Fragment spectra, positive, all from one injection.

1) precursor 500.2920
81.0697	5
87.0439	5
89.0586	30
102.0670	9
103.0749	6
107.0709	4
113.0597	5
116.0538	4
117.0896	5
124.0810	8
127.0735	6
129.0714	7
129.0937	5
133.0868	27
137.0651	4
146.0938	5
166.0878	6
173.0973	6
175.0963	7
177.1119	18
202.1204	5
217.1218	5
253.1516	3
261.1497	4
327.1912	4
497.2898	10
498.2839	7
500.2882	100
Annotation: By mass alone: 113.0597 C6H9O2+, 87.0439 C4H7O2+, 81.0697 C6H9+. No confident formula. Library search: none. Retention time: 3.8 min.

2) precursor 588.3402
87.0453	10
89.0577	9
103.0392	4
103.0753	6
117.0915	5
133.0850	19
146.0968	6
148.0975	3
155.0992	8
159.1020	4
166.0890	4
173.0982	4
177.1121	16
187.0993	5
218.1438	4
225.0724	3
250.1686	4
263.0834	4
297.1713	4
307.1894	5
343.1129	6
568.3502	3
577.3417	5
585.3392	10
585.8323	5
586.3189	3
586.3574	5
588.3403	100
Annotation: By mass alone: 159.1020 C8H15O3+, 146.0968 C10H12N+, 117.0915 C6H13O2+, 103.0753 C5H11O2+, 103.0392 C4H7O3+. No confident formula. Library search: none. Retention time: 3.9 min.

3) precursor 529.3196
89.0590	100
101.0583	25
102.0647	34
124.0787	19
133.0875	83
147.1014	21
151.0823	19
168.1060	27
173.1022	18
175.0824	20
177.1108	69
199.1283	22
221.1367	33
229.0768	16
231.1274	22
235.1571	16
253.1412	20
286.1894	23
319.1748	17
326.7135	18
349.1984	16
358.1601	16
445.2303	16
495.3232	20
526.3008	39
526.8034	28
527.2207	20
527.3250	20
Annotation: By mass alone: 147.1014 C7H15O3+, 89.0590 C4H9O2+. Possible markers: 89.0590 (polyethylene glycol unit). No confident formula. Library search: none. Retention time: 3.9 min.

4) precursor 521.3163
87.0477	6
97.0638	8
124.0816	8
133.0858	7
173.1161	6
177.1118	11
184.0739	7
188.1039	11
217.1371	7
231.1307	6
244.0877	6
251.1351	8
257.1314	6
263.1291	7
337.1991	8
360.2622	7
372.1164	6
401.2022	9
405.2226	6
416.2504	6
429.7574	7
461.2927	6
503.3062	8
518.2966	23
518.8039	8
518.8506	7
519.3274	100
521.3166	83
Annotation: No confident formula. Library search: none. Retention time: 4.2 min.

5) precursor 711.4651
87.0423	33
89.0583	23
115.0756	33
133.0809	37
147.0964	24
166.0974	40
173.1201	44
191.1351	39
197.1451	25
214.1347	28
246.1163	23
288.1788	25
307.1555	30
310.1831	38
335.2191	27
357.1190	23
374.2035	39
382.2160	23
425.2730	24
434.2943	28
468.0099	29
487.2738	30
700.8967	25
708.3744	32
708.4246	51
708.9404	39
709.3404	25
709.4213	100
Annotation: By mass alone: 166.0974 C8H12N3O+, 115.0756 C6H11O2+. No confident formula. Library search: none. Retention time: 4.7 min.
